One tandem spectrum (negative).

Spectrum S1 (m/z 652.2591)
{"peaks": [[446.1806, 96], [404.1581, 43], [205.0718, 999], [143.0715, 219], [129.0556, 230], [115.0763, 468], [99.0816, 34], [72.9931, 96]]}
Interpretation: Tentative formulas, best first: C31H42NO14- 0.10. By mass alone: 143.0715 C7H11O3-, 129.0556 C6H9O3-, 115.0763 C6H11O2-, 72.9931 C2HO3-. CE 27.5.

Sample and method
Organism listed for the study: Astragalus membranaceus
Acquired on: Q Exactive
Title: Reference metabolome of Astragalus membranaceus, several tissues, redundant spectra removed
